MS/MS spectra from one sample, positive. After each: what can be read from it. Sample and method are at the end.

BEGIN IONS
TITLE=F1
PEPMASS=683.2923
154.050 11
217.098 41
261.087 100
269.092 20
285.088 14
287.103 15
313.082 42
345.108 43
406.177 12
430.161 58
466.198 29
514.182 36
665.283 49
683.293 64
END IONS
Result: Neutral losses: H2O to 665.283. By mass alone: 154.050 C7H8NO3+. Ranked ion formulas (unconfirmed): C34H43N4O11+ 0.33. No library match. CE 27.5.

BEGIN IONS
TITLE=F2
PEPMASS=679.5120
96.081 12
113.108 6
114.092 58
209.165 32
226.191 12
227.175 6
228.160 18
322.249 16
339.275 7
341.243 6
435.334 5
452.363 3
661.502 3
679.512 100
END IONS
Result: [M+H]+ of C36H66N6O6, probably O=C1CCCCCNC(=O)CCCCCNC(=O)CCCCCNC(=O)CCCCCNC(=O)CCCCCNC(=O)CCCCCN1. Class: Lactams. CE 27.5.
Assigned peaks: m/z 96.081 C6H10N+ | m/z 113.108 C6H13N2+ | m/z 114.092 C6H12NO+ | m/z 209.165 C12H21N2O+ | m/z 226.191 C12H24N3O+ | m/z 227.175 C12H23N2O2+ | m/z 228.160 C12H22NO3+ | m/z 322.249 C18H32N3O2+ | m/z 339.275 C18H35N4O2+ | m/z 341.243 C16H31N5O3+• | m/z 435.334 C24H43N4O3+ | m/z 661.502 C36H65N6O5+ loss of H2O | m/z 679.512 C36H67N6O6+ (precursor)
Structure candidates for C36H66N6O6 [M+H]+, most likely first: O=C1CCCCCNC(=O)CCCCCNC(=O)CCCCCNC(=O)CCCCCNC(=O)CCCCCNC(=O)CCCCCN1 0.72 | not listed 0.28

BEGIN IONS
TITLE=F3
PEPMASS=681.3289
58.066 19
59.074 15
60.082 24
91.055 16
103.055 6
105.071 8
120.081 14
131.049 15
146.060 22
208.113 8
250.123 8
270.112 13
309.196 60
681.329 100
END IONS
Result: By mass alone: 120.081 C8H10N+, 105.071 C8H9+, 103.055 C8H7+, 91.055 C7H7+. Formula: undetermined. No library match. CE 27.5.

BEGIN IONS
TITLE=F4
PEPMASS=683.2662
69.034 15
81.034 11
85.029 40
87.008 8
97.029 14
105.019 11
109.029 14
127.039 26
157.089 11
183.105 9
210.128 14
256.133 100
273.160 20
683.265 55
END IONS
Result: By mass alone: 127.039 C6H7O3+, 109.029 C6H5O2+, 105.019 C3H5O4+, 97.029 C5H5O2+, 87.008 C3H3O3+, 85.029 C4H5O2+. Ranked ion formulas (unconfirmed): C31H43N2O15+ 0.18. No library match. CE 27.5.

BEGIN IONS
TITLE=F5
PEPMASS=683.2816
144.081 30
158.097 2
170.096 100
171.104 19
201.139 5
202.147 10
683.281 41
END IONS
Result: By mass alone: 170.096 C12H12N+, 144.081 C10H10N+. Ranked ion formulas (unconfirmed): C35H43N2O12+ 0.21. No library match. CE 27.5.

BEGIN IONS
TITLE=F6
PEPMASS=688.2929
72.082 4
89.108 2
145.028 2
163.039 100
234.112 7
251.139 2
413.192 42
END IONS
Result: Ranked ion formulas (unconfirmed): C30H46N3O15+ 0.09. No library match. CE 27.5.

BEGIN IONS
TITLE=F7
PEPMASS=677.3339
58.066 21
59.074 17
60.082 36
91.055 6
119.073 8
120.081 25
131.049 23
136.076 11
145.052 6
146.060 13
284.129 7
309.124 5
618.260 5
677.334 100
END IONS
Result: Neutral losses: C3H9N to 618.260. By mass alone: 136.076 C8H10NO+, 120.081 C8H10N+, 91.055 C7H7+. Formula: undetermined. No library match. CE 27.5.

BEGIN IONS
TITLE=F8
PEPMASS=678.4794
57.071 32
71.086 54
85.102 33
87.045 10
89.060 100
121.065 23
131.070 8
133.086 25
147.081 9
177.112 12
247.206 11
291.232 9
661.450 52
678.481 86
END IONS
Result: Tentatively CC(C)CCCCCCc1ccc(OCCOCCOCCOCCOCCOCCOCCOCCOCCOCCO)cc1 or a related isomer (C35H64O11, [M+NH4]+). Class: Phenol ethers. CE 27.5.
Assigned peaks: m/z 57.071 C4H9+ | m/z 71.086 C5H11+ | m/z 85.102 C6H13+ | m/z 87.045 C4H7O2+ | m/z 89.060 C4H9O2+ | m/z 121.065 C8H9O+ | m/z 131.070 C6H11O3+ | m/z 133.086 C6H13O3+ | m/z 147.081 C10H11O+ | m/z 177.112 C8H17O4+ | m/z 247.206 C17H27O+ | m/z 291.232 C19H31O2+ | m/z 678.481 C35H68NO11+ (precursor)
Structure candidates for C35H64O11 [M+NH4]+, most likely first: CCCCCCCCCc1ccc(OCCOCCOCCOCCOCCOCCOCCOCCOCCOCCO)cc1 0.29 | CCCCCCC(C)(C)c1ccc(OCCOCCOCCOCCOCCOCCOCCOCCOCCOCCO)cc1 0.14 | CC(C)C(C)CC(C)(C)c1ccc(OCCOCCOCCOCCOCCOCCOCCOCCOCCOCCO)cc1 0.06 | CC(C)CCCCCCc1ccc(OCCOCCOCCOCCOCCOCCOCCOCCOCCOCCO)cc1 0.03 | not listed 0.48

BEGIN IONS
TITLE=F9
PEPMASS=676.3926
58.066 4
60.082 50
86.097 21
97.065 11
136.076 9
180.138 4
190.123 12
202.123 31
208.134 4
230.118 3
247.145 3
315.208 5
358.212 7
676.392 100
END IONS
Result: By mass alone: 136.076 C8H10NO+, 97.065 C6H9O+, 86.097 C5H12N+. Formula: undetermined. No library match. CE 27.5.

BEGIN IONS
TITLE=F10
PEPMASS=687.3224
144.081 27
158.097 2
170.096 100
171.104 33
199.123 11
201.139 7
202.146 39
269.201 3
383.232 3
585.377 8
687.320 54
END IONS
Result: By mass alone: 170.096 C12H12N+, 144.081 C10H10N+. Formula: undetermined. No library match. CE 27.5.

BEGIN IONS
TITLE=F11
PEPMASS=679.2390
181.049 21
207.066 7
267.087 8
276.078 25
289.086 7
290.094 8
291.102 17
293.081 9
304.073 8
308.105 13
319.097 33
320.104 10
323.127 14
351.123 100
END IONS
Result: Best ion formula, uncertain: C36H39O13+. CE 27.5.
Assigned peaks: m/z 181.049 C9H9O4+ | m/z 207.066 C11H11O4+ | m/z 267.087 C13H15O6+ | m/z 276.078 C18H12O3+• | m/z 289.086 C19H13O3+ | m/z 291.102 C19H15O3+ | m/z 293.081 C18H13O4+ | m/z 308.105 C19H16O4+• | m/z 319.097 C20H15O4+ | m/z 351.123 C21H19O5+

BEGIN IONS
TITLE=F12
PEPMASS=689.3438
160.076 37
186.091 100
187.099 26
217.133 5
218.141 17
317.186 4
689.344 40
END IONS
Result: Ranked ion formulas (unconfirmed): C39H49N2O9+ 0.19. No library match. CE 27.5.

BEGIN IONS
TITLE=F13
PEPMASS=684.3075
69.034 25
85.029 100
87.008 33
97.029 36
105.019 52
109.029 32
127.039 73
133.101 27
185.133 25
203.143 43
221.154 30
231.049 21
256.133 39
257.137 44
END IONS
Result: Best ion formula, uncertain: C29H50NO17+. CE 27.5.
Assigned peaks: m/z 69.034 C4H5O+ | m/z 85.029 C4H5O2+ | m/z 87.008 C3H3O3+ | m/z 97.029 C5H5O2+ | m/z 105.019 C3H5O4+ | m/z 109.029 C6H5O2+ | m/z 127.039 C6H7O3+ | m/z 133.101 C10H13+ | m/z 185.133 C14H17+ | m/z 203.143 C14H19O+ | m/z 221.154 C14H21O2+ | m/z 231.049 C9H11O7+ | m/z 256.133 C16H18NO2+

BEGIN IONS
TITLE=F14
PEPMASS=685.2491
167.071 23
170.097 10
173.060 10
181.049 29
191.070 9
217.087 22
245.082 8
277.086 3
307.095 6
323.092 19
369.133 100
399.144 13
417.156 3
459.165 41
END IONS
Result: Best ion formula, uncertain: C35H41O14+. CE 27.5.
Assigned peaks: m/z 167.071 C9H11O3+ | m/z 173.060 C11H9O2+ | m/z 181.049 C9H9O4+ | m/z 191.070 C11H11O3+ | m/z 217.087 C13H13O3+ | m/z 245.082 C14H13O4+ | m/z 323.092 C19H15O5+ | m/z 369.133 C21H21O6+ | m/z 399.144 C22H23O7+ | m/z 459.165 C24H27O9+

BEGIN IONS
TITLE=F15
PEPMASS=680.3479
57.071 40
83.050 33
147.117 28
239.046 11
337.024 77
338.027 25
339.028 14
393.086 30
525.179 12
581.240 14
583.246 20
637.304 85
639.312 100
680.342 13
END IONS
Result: By mass alone: 147.117 C11H15+, 83.050 C5H7O+. Ranked ion formulas (unconfirmed): C35H56NO8P2+ 0.19. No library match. CE 27.5.

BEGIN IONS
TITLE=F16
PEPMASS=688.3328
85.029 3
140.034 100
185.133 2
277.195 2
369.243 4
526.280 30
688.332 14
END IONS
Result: Neutral losses: C6H10O5 to 526.280. By mass alone: 140.034 C6H6NO3+. Ranked ion formulas (unconfirmed): C36H50NO12+ 0.58. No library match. CE 27.5.

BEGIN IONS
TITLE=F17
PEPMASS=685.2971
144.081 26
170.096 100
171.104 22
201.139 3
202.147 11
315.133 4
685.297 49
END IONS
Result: By mass alone: 170.096 C12H12N+, 144.081 C10H10N+. Ranked ion formulas (unconfirmed): C35H45N2O12+ 0.24. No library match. CE 27.5.

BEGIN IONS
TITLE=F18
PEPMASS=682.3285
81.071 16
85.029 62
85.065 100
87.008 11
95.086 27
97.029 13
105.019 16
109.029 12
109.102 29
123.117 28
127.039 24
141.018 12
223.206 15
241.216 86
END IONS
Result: Best ion formula, uncertain: C30H52NO16+. CE 27.5.
Assigned peaks: m/z 81.071 C6H9+ | m/z 85.029 C4H5O2+ | m/z 85.065 C5H9O+ | m/z 87.008 C3H3O3+ | m/z 95.086 C7H11+ | m/z 97.029 C5H5O2+ | m/z 105.019 C3H5O4+ | m/z 109.029 C6H5O2+ | m/z 109.102 C8H13+ | m/z 123.117 C9H15+ | m/z 127.039 C6H7O3+ | m/z 141.018 C6H5O4+ | m/z 223.206 C15H27O+ | m/z 241.216 C15H29O2+

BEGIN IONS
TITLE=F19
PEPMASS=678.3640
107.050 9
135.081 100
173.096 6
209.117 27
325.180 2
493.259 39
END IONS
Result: Tentatively CC(C)(c1ccc(OCC(O)CO)cc1)c1ccc(OCC(O)COc2ccc(C(C)(C)c3ccc(OCC(O)CO)cc3)cc2)cc1 (C39H48O9, [M+NH4]+). Class: Benzene and substituted derivatives. CE 27.5.
Assigned peaks: m/z 107.050 C7H7O+ | m/z 135.081 C9H11O+ | m/z 173.096 C12H13O+ | m/z 209.117 C12H17O3+ | m/z 493.259 C30H37O6+
Structure candidates for C39H48O9 [M+NH4]+, most likely first: CC(C)(c1ccc(OCC(O)CO)cc1)c1ccc(OCC(O)COc2ccc(C(C)(C)c3ccc(OCC(O)CO)cc3)cc2)cc1 0.56 | COC(O)COc1ccc(C(C)(C)c2ccc(OCC(O)COc3ccc(C(C)(C)c4ccc(OCC(O)OC)cc4)cc3)cc2)cc1 0.09 | not listed 0.35

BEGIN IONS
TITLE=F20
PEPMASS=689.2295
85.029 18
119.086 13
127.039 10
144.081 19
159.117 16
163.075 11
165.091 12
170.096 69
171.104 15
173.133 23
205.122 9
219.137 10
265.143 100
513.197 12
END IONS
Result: Best ion formula, uncertain: C30H41O18+. CE 27.5.
Assigned peaks: m/z 85.029 C4H5O2+ | m/z 119.086 C9H11+ | m/z 127.039 C6H7O3+ | m/z 159.117 C12H15+ | m/z 163.075 C10H11O2+ | m/z 165.091 C10H13O2+ | m/z 173.133 C13H17+ | m/z 205.122 C13H17O2+ | m/z 219.137 C14H19O2+ | m/z 265.143 C15H21O4+ | m/z 513.197 C24H33O12+

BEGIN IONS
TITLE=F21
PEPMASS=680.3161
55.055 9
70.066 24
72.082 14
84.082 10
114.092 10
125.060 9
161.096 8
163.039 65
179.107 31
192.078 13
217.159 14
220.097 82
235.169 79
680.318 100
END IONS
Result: By mass alone: 161.096 C11H13O+, 125.060 C7H9O2+, 114.092 C6H12NO+. Formula: undetermined. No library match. CE 27.5.

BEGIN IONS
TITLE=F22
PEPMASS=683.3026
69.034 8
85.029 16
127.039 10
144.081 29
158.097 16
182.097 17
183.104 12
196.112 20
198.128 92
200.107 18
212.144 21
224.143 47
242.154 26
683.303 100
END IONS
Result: By mass alone: 158.097 C11H12N+, 144.081 C10H10N+, 127.039 C6H7O3+, 85.029 C4H5O2+. Ranked ion formulas (unconfirmed): C32H47N2O14+ 0.41. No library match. CE 27.5.

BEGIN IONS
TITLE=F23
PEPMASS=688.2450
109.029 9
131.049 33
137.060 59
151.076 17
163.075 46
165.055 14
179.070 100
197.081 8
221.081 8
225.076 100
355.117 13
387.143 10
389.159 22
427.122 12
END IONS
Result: Ion C30H42NO17+, likely [M+NH4]+ of C30H38O17; structure open. CE 27.5.
Assigned peaks: m/z 109.029 C6H5O2+ | m/z 131.049 C9H7O+ | m/z 137.060 C8H9O2+ | m/z 151.076 C9H11O2+ | m/z 163.075 C10H11O2+ | m/z 165.055 C9H9O3+ | m/z 179.070 C10H11O3+ | m/z 197.081 C10H13O4+ | m/z 221.081 C12H13O4+ | m/z 225.076 C11H13O5+ | m/z 389.159 C21H25O7+

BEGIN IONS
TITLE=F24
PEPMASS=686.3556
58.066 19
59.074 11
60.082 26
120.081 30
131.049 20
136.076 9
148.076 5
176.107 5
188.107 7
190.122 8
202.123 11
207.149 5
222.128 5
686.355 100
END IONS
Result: Best ion formula, uncertain: C38H48N5O7+. CE 27.5.
Assigned peaks: m/z 58.066 C3H8N+ | m/z 60.082 C3H10N+ | m/z 120.081 C8H10N+ | m/z 131.049 C9H7O+ | m/z 136.076 C8H10NO+ | m/z 148.076 C9H10NO+ | m/z 176.107 C11H14NO+ | m/z 188.107 C12H14NO+ | m/z 190.122 C12H16NO+ | m/z 202.123 C13H16NO+ | m/z 207.149 C12H19N2O+ | m/z 222.128 C16H16N+ | m/z 686.355 C38H48N5O7+ (precursor)

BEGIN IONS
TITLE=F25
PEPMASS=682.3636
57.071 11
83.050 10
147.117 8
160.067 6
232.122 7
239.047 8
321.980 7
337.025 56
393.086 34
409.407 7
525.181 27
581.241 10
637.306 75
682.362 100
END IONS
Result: Neutral losses: C2H7N to 637.306. By mass alone: 147.117 C11H15+, 83.050 C5H7O+. Formula: undetermined. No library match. CE 27.5.

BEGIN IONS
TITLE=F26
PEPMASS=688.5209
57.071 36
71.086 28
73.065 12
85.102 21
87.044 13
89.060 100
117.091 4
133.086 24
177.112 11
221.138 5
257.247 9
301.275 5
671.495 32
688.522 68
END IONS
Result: Tentatively CCCCCCCCCCCCOCCOCCOCCOCCOCCOCCOCCOCCOCCOCCOCCO or a related isomer (C34H70O12, [M+NH4]+). CE 27.5.
Assigned peaks: m/z 57.071 C4H9+ | m/z 71.086 C5H11+ | m/z 73.065 C4H9O+ | m/z 85.102 C6H13+ | m/z 87.044 C4H7O2+ | m/z 89.060 C4H9O2+ | m/z 117.091 C6H13O2+ | m/z 133.086 C6H13O3+ | m/z 177.112 C8H17O4+ | m/z 221.138 C10H21O5+ | m/z 301.275 C18H37O3+ | m/z 671.495 C34H71O12+ loss of NH3 | m/z 688.522 C34H74NO12+ (precursor)
Structure candidates for C34H70O12 [M+NH4]+, most likely first: CCCCCCCCCCCCOCCOCCOCCOCCOCCOCCOCCOCCOCCOCCOCCO 0.56 | not listed 0.44

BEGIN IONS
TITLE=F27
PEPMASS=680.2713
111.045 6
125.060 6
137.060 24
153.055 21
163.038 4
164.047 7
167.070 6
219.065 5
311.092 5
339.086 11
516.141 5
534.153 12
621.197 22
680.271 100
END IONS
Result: Neutral losses: C3H9N to 621.197. By mass alone: 153.055 C8H9O3+, 125.060 C7H9O2+, 111.045 C6H7O2+. Ranked ion formulas (unconfirmed): C36H42NO12+ 0.41. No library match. CE 27.5.

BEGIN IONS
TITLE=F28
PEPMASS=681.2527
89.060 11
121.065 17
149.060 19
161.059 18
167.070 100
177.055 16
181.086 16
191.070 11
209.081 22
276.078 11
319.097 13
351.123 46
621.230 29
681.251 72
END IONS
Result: By mass alone: 121.065 C8H9O+, 89.060 C4H9O2+. Formula: undetermined. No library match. CE 27.5.

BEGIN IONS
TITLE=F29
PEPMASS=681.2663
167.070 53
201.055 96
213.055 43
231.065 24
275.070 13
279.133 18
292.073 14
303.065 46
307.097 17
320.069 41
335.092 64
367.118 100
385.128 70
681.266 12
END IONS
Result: Ranked ion formulas (unconfirmed): C35H41N2O12+ 0.22. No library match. CE 27.5.

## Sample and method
Organism listed for the study: Selaginella moellendorffii
Instrument: Q Exactive
Title: Reference metabolome of Selaginella moellendorffii, several tissues, redundant spectra removed
